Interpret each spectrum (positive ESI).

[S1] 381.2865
* 75.9512  1.5
* 81.0701  2.1 (C6H9+)
* 83.0859  1.6 (C6H11+)
* 84.0809  8.5 (C5H10N+)
* 86.0968  12.3 (C5H12N+)
* 95.0855  2.3 (C7H11+)
* 109.1016  2.3 (C8H13+)
* 112.0758  10.1 (C6H10NO+)
* 121.1009  1.9 (C9H13+)
* 126.0918  16.2 (C7H12NO+)
* 158.8613  1.6
* 158.9817  1.5
* 178.0858  1.9 (C10H12NO2+)
* 180.1018  7.5 (C10H14NO2+)
* 206.1180  6.5 (C12H16NO2+)
* 225.1602  2.7 (C12H21N2O2+)
* 234.1123  13.7
* 263.1399  2.4
* 279.1700  7.2 (C15H23N2O3+)
* 291.1710  17.1
* 311.9224  1.9
* 322.2104  2.0
* 336.2282  14.2 (C18H30N3O3+ (loss of C2H7N))
* 340.3581  24.1
* 355.3439  1.9
* 381.2866  100.0 (precursor)
Annotation: Tentative composition C20H37N4O3+. This scan alone may not settle the call. Retention 14.3 min.
Chance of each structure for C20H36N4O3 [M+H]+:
  CCCCN1C(=O)C(CC(=O)NCCCN(C)C)CC(C(=O)N(C)C)=C1C (0.37)
  other (0.63)

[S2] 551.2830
* 109.1015  2.0 (C8H13+)
* 110.8712  1.0
* 123.1169  1.2 (C9H15+)
* 204.2424  0.9
* 291.1592  1.1 (C17H23O4+)
* 298.3464  2.1
* 305.0204  1.0
* 375.2523  10.1
* 551.2833  100.0 (precursor)
Annotation: Tentative composition C27H44NaO10+. This scan alone may not settle the call. Retention 14.4 min.

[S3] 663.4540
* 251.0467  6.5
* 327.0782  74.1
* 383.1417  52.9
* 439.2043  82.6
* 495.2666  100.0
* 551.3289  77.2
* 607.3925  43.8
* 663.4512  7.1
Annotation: Mass differences fit C4H8 to 607.3925. Candidate ion formulas, none certain: C42H64O4P+ (score 0.59, explains 90%). The first would be C42H63O4P as [M+H]+. If C42H64O4P+: assigned ions: 607.3925 C38H56O4P+, 551.3289 C34H48O4P+, 495.2666 C30H40O4P+, 439.2043 C26H32O4P+, 383.1417 C22H24O4P+, 327.0782 C18H16O4P+, 251.0467 C12H12O4P+. Retention 14.4 min.

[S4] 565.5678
* 95.0857  4.5 (C7H11+)
* 281.2939  27.4
* 282.2792  81.3 (C18H36NO+)
* 299.3060  22.9 (C18H39N2O+)
* 309.3254  24.1
* 310.3105  100.0 (C20H40NO+)
* 327.3362  23.3 (C20H43N2O+)
* 396.9422  3.4
* 537.2491  4.3
* 565.5663  15.0 (precursor)
Annotation: [M+H]+ of C36H72N2O2; probably N-[2-(hexadecanoylamino)ethyl]octadecanamide, CCCCCCCCCCCCCCCCCC(=O)NCCNC(=O)CCCCCCCCCCCCCCC or a near isomer. Likely class: Fatty Acyls. Retention 14.5 min.
Chance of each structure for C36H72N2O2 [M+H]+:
  N-[2-(hexadecanoylamino)ethyl]octadecanamide, CCCCCCCCCCCCCCCCCC(=O)NCCNC(=O)CCCCCCCCCCCCCCC (0.73)
  other (0.27)

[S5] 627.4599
* 79.0548  1.8 (C6H7+)
* 81.0701  6.2 (C6H9+)
* 83.0858  3.0 (C6H11+)
* 87.0085  1.7 (C3H3O3+)
* 95.0856  7.4 (C7H11+)
* 109.1013  2.6 (C8H13+)
* 119.0859  2.6 (C9H11+)
* 121.1014  2.4 (C9H13+)
* 165.0913  12.2 (C10H13O2+)
* 165.7950  1.6
* 174.8182  1.7
* 280.2624  2.4
* 313.2704  2.6
* 315.1931  18.9 (C18H28NaO3+)
* 333.0276  1.7
* 371.2210  11.8 (C21H32NaO4+)
* 609.4473  2.4 (C37H62NaO5+ (loss of H2O))
* 627.4605  100.0 (precursor)
Annotation: Tentative composition C37H64NaO6+. Retention 14.5 min.

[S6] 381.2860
* 84.0811  8.4 (C5H10N+)
* 86.0965  8.0 (C5H12N+)
* 109.1012  5.6 (C8H13+)
* 112.0756  7.0 (C6H10NO+)
* 126.0915  9.6 (C7H12NO+)
* 225.1601  6.1 (C12H21N2O2+)
* 234.1138  8.5
* 279.1676  4.9
* 291.1717  18.8
* 336.2285  16.2 (C18H30N3O3+ (loss of C2H7N))
* 381.2870  100.0 (precursor)
Annotation: Tentative composition C20H37N4O3+. This scan alone may not settle the call. Retention 14.5 min.

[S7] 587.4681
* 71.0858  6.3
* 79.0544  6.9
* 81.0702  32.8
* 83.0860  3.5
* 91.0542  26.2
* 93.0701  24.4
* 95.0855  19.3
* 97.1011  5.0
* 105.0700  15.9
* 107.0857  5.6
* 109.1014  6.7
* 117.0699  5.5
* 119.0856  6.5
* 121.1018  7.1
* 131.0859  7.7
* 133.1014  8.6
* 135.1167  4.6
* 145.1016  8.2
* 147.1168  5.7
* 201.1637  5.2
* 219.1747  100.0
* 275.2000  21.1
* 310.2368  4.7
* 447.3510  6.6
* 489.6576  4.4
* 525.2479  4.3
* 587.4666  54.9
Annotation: Candidate ion formulas, none certain: C37H63O5+ (score 0.61, explains 96%). If C37H63O5+: fragment formulas: 275.2000 C18H27O2+, 219.1747 C15H23O+, 201.1637 C15H21+, 147.1168 C11H15+, 145.1016 C11H13+, 135.1167 C10H15+, 133.1014 C10H13+, 131.0859 C10H11+, 121.1018 C9H13+, 119.0856 C9H11+, 117.0699 C9H9+, 109.1014 C8H13+, 107.0857 C8H11+, 105.0700 C8H9+, 97.1011 C7H13+, 95.0855 C7H11+, 93.0701 C7H9+, 91.0542 C7H7+, 81.0702 C6H9+, 79.0544 C6H7+, 71.0858 C5H11+. Retention 14.5 min.

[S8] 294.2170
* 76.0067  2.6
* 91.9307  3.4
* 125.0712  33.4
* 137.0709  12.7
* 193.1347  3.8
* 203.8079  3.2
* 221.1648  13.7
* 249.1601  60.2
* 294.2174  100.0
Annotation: Mass differences fit C2H7N to 249.1601. Candidate ion formulas, none certain: C16H28N3O2+ (score 0.62, explains 74%). If C16H28N3O2+: fragments: 249.1601 C14H21N2O2+, 221.1648 C13H21N2O+, 193.1347 C11H17N2O+, 137.0709 C7H9N2O+, 125.0712 C6H9N2O+. Retention 14.6 min.

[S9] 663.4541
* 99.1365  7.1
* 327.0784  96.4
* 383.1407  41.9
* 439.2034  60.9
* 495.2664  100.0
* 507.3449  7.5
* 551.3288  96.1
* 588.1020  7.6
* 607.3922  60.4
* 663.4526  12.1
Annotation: Mass differences fit C4H8 to 607.3922. Candidate ion formulas, none certain: C42H64O4P+ (score 0.42, explains 86%). Retention 14.7 min.

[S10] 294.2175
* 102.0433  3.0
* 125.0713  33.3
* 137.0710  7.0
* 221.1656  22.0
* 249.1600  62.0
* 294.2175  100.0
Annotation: Mass differences fit C2H7N to 249.1600. Candidate ion formulas, none certain: C16H28N3O2+ (score 0.85, explains 92%). The first would be C16H27N3O2 as [M+H]+. If C16H28N3O2+: peaks explained: 249.1600 C14H21N2O2+, 221.1656 C13H21N2O+, 137.0710 C7H9N2O+, 125.0713 C6H9N2O+. Retention 14.8 min.

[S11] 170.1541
* 107.1021  3.2
* 111.1170  13.4 (C8H15+ (loss of C2H5NO))
* 128.1435  100.0 (C8H18N+ (loss of C2H2O))
* 170.1542  45.0 (precursor)
Annotation: C10H20NO+; most likely C10H19NO as [M+H]+. No structure assigned. Retention 14.8 min.

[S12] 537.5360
* 281.2950  27.9 (C18H37N2+)
* 282.2791  100.0 (C18H36NO+)
* 299.3054  21.6 (C18H39N2O+)
* 537.5353  7.4 (precursor)
Annotation: [M+H]+ of C34H68N2O2; probably N-[2-(hexadecanoylamino)ethyl]hexadecanamide, CCCCCCCCCCCCCCCC(=O)NCCNC(=O)CCCCCCCCCCCCCCC or a near isomer. Likely class: Fatty Acyls. Retention 14.8 min.
Chance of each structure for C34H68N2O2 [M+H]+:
  N-[2-(hexadecanoylamino)ethyl]hexadecanamide, CCCCCCCCCCCCCCCC(=O)NCCNC(=O)CCCCCCCCCCCCCCC (0.73)
  2-hexyl-N-[2-(2-hexyldecanoylamino)ethyl]decanamide, CCCCCCCCC(CCCCCC)C(=O)NCCNC(=O)C(CCCCCC)CCCCCCCC (0.04)
  other (0.23)

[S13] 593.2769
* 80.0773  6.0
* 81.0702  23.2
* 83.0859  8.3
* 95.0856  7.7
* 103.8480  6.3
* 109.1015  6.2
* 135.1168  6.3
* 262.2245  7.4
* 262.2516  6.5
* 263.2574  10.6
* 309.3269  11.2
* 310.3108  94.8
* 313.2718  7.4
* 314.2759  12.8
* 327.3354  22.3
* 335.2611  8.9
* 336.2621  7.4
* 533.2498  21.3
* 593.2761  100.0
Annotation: Fragments with one fitting formula: 135.1168 C10H15+, 109.1015 C8H13+, 95.0856 C7H11+, 83.0859 C6H11+, 81.0702 C6H9+. Retention 14.9 min.

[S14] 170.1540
* 111.1170  13.5 (C8H15+ (loss of C2H5NO))
* 128.1436  100.0 (C8H18N+ (loss of C2H2O))
* 170.1541  44.6 (precursor)
Annotation: C10H20NO+; most likely C10H19NO as [M+H]+. No structure assigned. Retention 15.0 min.

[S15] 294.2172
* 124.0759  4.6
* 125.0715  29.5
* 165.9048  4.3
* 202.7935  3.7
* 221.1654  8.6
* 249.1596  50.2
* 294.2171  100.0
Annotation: Mass differences fit C2H7N to 249.1596. Candidate ion formulas, none certain: C16H28N3O2+ (score 0.70, explains 81%). The first would be C16H27N3O2 as [M+H]+. If C16H28N3O2+: fragment formulas: 249.1596 C14H21N2O2+, 221.1654 C13H21N2O+, 125.0715 C6H9N2O+, 124.0759 C7H10NO+. Retention 15.0 min.

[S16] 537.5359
* 281.2952  30.1 (C18H37N2+)
* 282.2792  100.0 (C18H36NO+)
* 299.3057  20.0 (C18H39N2O+)
* 537.5361  5.1 (precursor)
Annotation: [M+H]+ of C34H68N2O2; probably N-[2-(hexadecanoylamino)ethyl]hexadecanamide, CCCCCCCCCCCCCCCC(=O)NCCNC(=O)CCCCCCCCCCCCCCC or a near isomer. Likely class: Fatty Acyls. Retention 15.0 min.
Chance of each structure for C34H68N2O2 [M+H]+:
  N-[2-(hexadecanoylamino)ethyl]hexadecanamide, CCCCCCCCCCCCCCCC(=O)NCCNC(=O)CCCCCCCCCCCCCCC (0.73)
  2-hexyl-N-[2-(2-hexyldecanoylamino)ethyl]decanamide, CCCCCCCCC(CCCCCC)C(=O)NCCNC(=O)C(CCCCCC)CCCCCCCC (0.04)
  other (0.23)

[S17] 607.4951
* 71.0860  8.7 (C5H11+)
* 79.0543  7.6 (C6H7+)
* 81.0702  24.4 (C6H9+)
* 83.0858  6.4 (C6H11+)
* 93.0701  30.6 (C7H9+)
* 95.0857  33.0 (C7H11+)
* 99.0802  8.3 (C6H11O+)
* 107.0857  15.8 (C8H11+)
* 109.1017  7.8 (C8H13+)
* 116.9905  6.7
* 121.1016  9.3 (C9H13+)
* 132.8806  6.5
* 135.1170  15.0 (C10H15+)
* 179.1432  40.6 (C12H19O+)
* 277.2168  25.8 (C18H29O2+)
* 299.3292  8.3
* 313.2746  38.7 (C19H37O3+)
* 411.9850  7.5
* 433.2396  15.2
* 445.2034  11.5
* 446.2124  10.6
* 460.2272  40.6
* 461.2343  29.3
* 473.2391  8.0
* 474.2383  11.9
* 486.8291  7.3
* 547.2734  100.0
* 589.4825  28.9 (C37H65O5+ (loss of H2O))
Annotation: Tentative composition C37H67O6+. Another ion of the same compound would help confirm this. Retention 15.0 min.

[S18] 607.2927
* 81.0702  7.9 (C6H9+)
* 93.0705  3.6 (C7H9+)
* 109.1010  6.2 (C8H13+)
* 119.0859  4.4 (C9H11+)
* 123.0426  4.1
* 130.1606  3.2
* 202.0725  3.5
* 277.2157  15.8 (C18H29O2+)
* 291.9353  3.4
* 313.2738  6.6
* 431.1873  8.0
* 445.2057  5.6
* 460.2275  13.9 (C32H30NO2+)
* 461.2347  15.5 (C30H29N4O+)
* 547.2702  66.5 (C34H35N4O3+ (loss of C2H4O2))
* 558.1266  4.3
* 589.4876  4.5
* 607.2926  100.0 (precursor)
Annotation: C36H39N4O5+; most likely C36H38N4O5 as [M+H]+. No structure assigned. Retention 15.1 min.

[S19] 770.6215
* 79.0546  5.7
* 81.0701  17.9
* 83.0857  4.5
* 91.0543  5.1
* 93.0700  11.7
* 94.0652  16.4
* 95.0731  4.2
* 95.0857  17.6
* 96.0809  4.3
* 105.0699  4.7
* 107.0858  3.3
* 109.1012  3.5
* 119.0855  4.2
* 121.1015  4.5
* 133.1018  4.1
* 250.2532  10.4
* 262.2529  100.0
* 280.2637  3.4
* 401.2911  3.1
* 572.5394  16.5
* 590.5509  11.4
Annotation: Fragments with one fitting formula: 95.0857 C7H11+, 94.0652 C6H8N+, 93.0700 C7H9+, 91.0543 C7H7+, 81.0701 C6H9+, 79.0546 C6H7+. Retention 15.2 min.

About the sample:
Mass spectrometer: Q Exactive
Run type: blank
Method: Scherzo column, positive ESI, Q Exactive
Project: Tomato Endophyte Positive Mode
